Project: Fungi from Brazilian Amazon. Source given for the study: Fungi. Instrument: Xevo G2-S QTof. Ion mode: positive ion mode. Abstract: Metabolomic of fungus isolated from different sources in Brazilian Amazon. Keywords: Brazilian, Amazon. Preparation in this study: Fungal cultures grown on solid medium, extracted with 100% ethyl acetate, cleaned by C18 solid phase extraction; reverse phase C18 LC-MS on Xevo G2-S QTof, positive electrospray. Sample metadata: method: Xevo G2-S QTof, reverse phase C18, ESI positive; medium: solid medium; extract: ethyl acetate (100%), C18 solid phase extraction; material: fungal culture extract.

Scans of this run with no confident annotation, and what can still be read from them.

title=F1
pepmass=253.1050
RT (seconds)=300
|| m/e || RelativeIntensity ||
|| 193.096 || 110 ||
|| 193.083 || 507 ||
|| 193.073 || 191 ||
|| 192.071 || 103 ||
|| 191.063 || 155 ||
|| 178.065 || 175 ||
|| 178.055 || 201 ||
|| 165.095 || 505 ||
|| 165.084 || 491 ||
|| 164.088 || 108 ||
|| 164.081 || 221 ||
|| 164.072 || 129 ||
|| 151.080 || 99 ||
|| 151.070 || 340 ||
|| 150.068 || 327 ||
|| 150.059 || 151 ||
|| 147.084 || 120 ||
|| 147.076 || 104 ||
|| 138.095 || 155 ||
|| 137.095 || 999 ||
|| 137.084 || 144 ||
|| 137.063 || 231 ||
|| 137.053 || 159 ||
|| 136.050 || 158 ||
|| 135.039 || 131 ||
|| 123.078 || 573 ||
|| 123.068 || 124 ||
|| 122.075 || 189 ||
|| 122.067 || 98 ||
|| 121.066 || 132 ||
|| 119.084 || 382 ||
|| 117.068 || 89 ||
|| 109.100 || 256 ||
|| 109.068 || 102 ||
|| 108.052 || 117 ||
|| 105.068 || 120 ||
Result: Best ion formula, uncertain: C13H17O5+. Some main peaks are unassigned, so the spectrum may be mixed.

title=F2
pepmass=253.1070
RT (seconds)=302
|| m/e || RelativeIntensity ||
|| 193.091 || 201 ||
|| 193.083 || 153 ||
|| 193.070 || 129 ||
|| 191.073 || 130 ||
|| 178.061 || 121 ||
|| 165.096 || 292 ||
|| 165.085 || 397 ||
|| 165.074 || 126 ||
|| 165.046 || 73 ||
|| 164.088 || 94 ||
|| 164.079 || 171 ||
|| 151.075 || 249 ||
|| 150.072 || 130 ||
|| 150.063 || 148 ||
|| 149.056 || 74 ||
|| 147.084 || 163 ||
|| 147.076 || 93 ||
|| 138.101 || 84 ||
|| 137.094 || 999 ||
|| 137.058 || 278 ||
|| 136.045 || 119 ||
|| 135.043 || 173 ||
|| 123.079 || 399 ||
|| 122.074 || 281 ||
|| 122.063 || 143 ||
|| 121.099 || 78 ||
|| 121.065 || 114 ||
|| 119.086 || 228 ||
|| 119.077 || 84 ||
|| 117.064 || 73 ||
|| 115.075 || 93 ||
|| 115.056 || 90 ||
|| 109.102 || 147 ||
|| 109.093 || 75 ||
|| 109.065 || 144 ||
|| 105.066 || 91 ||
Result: Best ion formula, uncertain: C13H17O5+.
Peak assignments: 165.074 = C6H13O5+ (C7H4 lost) | 151.075 = C9H11O2+ | 137.094 = C9H13O+ | 135.043 = C8H7O2+ | 123.079 = C8H11O+ | 121.065 = C8H9O+ | 119.086 = C9H11+ | 115.075 = C6H11O2+ | 109.102 = C8H13+ | 109.065 = C7H9O+

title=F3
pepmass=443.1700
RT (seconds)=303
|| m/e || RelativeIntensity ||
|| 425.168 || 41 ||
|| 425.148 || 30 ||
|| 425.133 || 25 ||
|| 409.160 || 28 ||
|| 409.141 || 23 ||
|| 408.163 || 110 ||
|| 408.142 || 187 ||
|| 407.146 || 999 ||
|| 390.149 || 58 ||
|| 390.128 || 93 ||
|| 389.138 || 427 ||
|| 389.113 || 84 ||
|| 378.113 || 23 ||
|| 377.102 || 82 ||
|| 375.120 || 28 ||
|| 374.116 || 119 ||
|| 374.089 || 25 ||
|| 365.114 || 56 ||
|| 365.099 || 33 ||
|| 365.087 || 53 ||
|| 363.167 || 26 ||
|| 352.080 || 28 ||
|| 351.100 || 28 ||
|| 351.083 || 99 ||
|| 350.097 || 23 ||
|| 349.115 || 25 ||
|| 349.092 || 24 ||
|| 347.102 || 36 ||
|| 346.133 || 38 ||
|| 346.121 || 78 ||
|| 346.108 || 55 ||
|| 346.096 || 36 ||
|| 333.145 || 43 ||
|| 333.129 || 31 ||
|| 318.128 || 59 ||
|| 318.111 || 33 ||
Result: Best ion formula, uncertain: C24H27O8+.
Peak assignments: 407.146 = C24H23O6+ (2 H2O lost) | 389.138 = C24H21O5+ (3 H2O lost) | 377.102 = C22H17O6+ (C2H10O2 lost) | 333.145 = C22H21O3+

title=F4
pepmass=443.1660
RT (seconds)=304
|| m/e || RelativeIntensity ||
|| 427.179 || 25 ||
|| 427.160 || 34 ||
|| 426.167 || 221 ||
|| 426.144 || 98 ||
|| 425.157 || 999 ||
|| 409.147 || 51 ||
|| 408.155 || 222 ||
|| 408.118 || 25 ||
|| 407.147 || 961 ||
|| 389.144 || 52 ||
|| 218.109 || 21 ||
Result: C24H27O8+; most likely C24H26O8 as [M+H]+. No structure assigned.
Peak assignments: 425.157 = C24H25O7+ (H2O lost) | 407.147 = C24H23O6+ (2 H2O lost)

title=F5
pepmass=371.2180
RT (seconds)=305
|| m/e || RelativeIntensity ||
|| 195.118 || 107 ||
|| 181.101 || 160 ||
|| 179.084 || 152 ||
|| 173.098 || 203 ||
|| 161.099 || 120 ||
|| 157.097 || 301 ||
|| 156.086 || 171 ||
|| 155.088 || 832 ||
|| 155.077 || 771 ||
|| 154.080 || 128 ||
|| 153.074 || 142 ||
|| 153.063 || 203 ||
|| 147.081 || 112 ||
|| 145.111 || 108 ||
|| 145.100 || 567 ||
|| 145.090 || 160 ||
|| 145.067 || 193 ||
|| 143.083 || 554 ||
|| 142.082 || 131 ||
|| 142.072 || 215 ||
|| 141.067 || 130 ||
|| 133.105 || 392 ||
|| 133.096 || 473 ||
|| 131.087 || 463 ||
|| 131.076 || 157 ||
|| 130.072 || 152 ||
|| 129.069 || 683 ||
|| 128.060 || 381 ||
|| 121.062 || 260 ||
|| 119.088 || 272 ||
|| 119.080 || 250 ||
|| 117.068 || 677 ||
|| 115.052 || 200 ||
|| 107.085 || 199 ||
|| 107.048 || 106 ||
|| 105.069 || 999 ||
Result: Best ion formula, uncertain: C23H31O4+. Some main peaks are unassigned, so the spectrum may be mixed.

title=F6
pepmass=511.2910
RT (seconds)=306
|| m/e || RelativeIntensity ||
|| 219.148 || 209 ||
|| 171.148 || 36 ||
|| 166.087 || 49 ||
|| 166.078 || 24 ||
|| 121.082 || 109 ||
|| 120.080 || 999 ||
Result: Tentatively Bilaid A, CC(C)C(NC(=O)C(N)Cc1ccccc1)C(=O)NC(C(=O)NC(Cc1ccccc1)C(=O)O)C(C)C or a related isomer (C28H38N4O5, [M+H]+).
Peak assignments: 166.087 = C9H12NO2+ | 120.080 = C8H10N+
Possible structures for C28H38N4O5 [M+H]+ (probability): Bilaid A, CC(C)C(NC(=O)C(N)Cc1ccccc1)C(=O)NC(C(=O)NC(Cc1ccccc1)C(=O)O)C(C)C: 0.66 | something else: 0.34

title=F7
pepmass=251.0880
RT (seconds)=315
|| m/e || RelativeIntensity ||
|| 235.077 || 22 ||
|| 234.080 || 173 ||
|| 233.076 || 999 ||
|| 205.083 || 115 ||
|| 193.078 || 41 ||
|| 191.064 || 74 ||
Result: Best ion formula, uncertain: C13H15O5+. A better scan would help confirm this.

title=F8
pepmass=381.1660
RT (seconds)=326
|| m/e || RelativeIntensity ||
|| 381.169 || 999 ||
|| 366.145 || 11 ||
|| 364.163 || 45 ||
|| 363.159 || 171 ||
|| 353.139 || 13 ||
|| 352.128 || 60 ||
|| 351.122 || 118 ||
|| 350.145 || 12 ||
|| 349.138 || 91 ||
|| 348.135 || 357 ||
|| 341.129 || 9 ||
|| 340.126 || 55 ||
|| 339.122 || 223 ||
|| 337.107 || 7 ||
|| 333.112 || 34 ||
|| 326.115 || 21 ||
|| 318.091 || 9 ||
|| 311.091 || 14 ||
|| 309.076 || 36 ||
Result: C23H25O5+; most likely C23H24O5 as [M+H]+. No structure assigned.
Peak assignments: 381.169 = precursor | 363.159 = C23H23O4+ (H2O lost) | 351.122 = C21H19O5+ (C2H6 lost) | 339.122 = C20H19O5+ (C3H6 lost) | 333.112 = C21H17O4+ (C2H8O lost) | 309.076 = C18H13O5+ (C5H12 lost)
Possible structures for C23H24O5 [M+H]+ (probability): Penicitrinone A, Cc1c2c(c3oc4cc(=O)c(C)c5c-4c(c3c1O)OC(C)C5C)OC(C)C2C: 0.39 | CC=C(C)c1c(C)c(O)cc2oc3c4c(c(C)c(O)c3c(=O)c12)C(C)C(C)O4 (in silico): 0.03 | something else: 0.58

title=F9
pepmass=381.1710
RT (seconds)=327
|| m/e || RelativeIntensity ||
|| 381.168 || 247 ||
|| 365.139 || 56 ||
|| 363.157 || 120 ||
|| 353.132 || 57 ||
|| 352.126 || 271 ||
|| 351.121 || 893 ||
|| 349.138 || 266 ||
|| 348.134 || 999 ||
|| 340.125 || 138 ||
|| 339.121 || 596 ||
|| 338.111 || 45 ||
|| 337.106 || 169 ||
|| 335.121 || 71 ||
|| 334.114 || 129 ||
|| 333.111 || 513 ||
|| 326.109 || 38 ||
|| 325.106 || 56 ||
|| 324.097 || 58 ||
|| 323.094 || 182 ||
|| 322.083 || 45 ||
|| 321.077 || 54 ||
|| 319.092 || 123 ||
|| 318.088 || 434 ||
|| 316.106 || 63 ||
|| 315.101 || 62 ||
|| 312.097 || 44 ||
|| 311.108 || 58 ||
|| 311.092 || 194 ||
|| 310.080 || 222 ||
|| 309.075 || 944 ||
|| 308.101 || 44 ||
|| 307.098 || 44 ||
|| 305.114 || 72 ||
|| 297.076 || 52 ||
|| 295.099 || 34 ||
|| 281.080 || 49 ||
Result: C23H25O5+; most likely C23H24O5 as [M+H]+. No structure assigned.
Peak assignments: 381.168 = precursor | 365.139 = C22H21O5+ (CH4 lost) | 363.157 = C23H23O4+ (H2O lost) | 351.121 = C21H19O5+ (C2H6 lost) | 339.121 = C20H19O5+ (C3H6 lost) | 337.106 = C20H17O5+ (C3H8 lost) | 333.111 = C21H17O4+ (C2H8O lost) | 325.106 = C19H17O5+ (C4H8 lost) | 323.094 = C19H15O5+ (C4H10 lost) | 315.101 = C21H15O3+ (C2H10O2 lost) | 311.108 = C22H15O2+ (CH10O3 lost) | 311.092 = C18H15O5+ (C5H10 lost) | 309.075 = C18H13O5+ (C5H12 lost) | 307.098 = C19H15O4+ (C4H10O lost) | 305.114 = C20H17O3+ (C3H8O2 lost) | 297.076 = C17H13O5+ (C6H12 lost) | 281.080 = C17H13O4+
Possible structures for C23H24O5 [M+H]+ (probability): Penicitrinone A, Cc1c2c(c3oc4cc(=O)c(C)c5c-4c(c3c1O)OC(C)C5C)OC(C)C2C: 0.39 | CC=C(C)c1c(C)c(O)cc2oc3c4c(c(C)c(O)c3c(=O)c12)C(C)C(C)O4 (in silico): 0.03 | something else: 0.58

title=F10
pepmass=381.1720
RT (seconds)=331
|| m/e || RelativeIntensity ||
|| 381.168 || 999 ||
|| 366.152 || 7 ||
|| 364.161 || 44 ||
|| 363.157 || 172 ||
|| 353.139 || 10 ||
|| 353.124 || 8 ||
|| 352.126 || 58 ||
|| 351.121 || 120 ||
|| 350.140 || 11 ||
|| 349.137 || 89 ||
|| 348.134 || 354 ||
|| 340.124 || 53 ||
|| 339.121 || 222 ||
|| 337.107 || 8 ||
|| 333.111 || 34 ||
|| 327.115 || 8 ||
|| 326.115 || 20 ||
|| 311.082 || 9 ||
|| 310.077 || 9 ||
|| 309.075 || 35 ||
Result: C23H25O5+; most likely C23H24O5 as [M+H]+. No structure assigned.
Peak assignments: 381.168 = precursor | 363.157 = C23H23O4+ (H2O lost) | 351.121 = C21H19O5+ (C2H6 lost) | 339.121 = C20H19O5+ (C3H6 lost) | 333.111 = C21H17O4+ (C2H8O lost) | 309.075 = C18H13O5+ (C5H12 lost)
Possible structures for C23H24O5 [M+H]+ (probability): Penicitrinone A, Cc1c2c(c3oc4cc(=O)c(C)c5c-4c(c3c1O)OC(C)C5C)OC(C)C2C: 0.39 | CC=C(C)c1c(C)c(O)cc2oc3c4c(c(C)c(O)c3c(=O)c12)C(C)C(C)O4 (in silico): 0.03 | something else: 0.58

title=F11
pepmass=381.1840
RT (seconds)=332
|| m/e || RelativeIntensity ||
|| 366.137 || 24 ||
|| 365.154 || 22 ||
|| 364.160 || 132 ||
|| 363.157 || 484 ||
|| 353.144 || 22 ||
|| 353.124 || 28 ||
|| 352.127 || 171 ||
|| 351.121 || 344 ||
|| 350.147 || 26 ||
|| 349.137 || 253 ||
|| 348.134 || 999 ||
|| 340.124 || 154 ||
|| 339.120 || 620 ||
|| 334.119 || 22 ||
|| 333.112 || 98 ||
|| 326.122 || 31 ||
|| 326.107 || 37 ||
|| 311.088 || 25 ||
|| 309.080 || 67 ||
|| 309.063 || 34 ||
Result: Reads as metal adduct ion.

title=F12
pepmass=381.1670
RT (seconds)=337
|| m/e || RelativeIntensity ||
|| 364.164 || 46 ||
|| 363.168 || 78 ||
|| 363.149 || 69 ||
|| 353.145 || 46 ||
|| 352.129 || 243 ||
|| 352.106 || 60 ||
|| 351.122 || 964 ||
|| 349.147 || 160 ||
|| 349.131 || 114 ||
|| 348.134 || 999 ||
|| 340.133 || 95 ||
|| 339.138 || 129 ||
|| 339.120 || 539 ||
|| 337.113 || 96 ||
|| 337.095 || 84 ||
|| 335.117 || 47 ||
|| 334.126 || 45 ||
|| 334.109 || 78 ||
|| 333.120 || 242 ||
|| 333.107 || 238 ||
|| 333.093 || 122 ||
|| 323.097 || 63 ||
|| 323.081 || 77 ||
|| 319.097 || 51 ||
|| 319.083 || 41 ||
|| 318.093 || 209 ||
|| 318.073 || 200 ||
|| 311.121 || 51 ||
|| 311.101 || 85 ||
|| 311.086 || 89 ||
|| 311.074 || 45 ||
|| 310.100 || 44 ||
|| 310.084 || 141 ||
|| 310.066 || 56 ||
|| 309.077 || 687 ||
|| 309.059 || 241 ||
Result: C23H25O5+; most likely C23H24O5 as [M+H]+. No structure assigned.
Peak assignments: 351.122 = C21H19O5+ (C2H6 lost) | 349.147 = C22H21O4+ (CH4O lost) | 339.120 = C20H19O5+ (C3H6 lost) | 309.077 = C18H13O5+ (C5H12 lost)
Possible structures for C23H24O5 [M+H]+ (probability): Penicitrinone A, Cc1c2c(c3oc4cc(=O)c(C)c5c-4c(c3c1O)OC(C)C5C)OC(C)C2C: 0.39 | CC=C(C)c1c(C)c(O)cc2oc3c4c(c(C)c(O)c3c(=O)c12)C(C)C(C)O4 (in silico): 0.03 | something else: 0.58

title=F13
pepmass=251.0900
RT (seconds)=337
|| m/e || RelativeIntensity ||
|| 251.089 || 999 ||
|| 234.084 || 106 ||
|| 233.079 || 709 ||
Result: Best ion formula, uncertain: C11H16NaO5+.
Peak assignments: 251.089 = precursor | 233.079 = C11H14NaO4+ (H2O lost)

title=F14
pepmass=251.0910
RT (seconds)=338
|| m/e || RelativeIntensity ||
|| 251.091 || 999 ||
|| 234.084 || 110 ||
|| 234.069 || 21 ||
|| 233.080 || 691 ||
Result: [M+H]+ of C13H14O5; best candidate, uncertain: Citrinin, CC1=c2c(C)c(O)c(C(=O)O)c(O)c2=COC1C.
Peak assignments: 251.091 = precursor | 233.080 = C13H13O4+ (H2O lost)
Possible structures for C13H14O5 [M+H]+ (probability): Citrinin, CC1=c2c(C)c(O)c(C(=O)O)c(O)c2=COC1C: 0.63 | something else: 0.37

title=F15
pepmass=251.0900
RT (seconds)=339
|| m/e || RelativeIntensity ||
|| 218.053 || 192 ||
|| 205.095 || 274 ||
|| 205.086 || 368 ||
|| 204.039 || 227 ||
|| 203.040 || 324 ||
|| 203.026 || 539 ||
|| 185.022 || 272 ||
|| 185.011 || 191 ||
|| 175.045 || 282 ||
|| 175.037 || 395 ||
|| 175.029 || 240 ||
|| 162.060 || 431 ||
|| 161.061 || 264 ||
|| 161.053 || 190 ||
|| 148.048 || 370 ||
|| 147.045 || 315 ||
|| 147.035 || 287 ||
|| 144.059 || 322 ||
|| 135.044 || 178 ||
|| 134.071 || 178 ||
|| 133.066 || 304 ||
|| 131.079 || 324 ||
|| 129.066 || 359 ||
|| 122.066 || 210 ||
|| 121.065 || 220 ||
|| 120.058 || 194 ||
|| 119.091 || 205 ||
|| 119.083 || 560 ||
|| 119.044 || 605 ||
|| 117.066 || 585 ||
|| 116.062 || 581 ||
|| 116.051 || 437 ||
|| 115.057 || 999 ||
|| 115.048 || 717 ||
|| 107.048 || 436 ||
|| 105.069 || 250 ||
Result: Composition C13H15O5+; not identified further. A better scan would help confirm this. Some main peaks are unassigned, so the spectrum may be mixed.
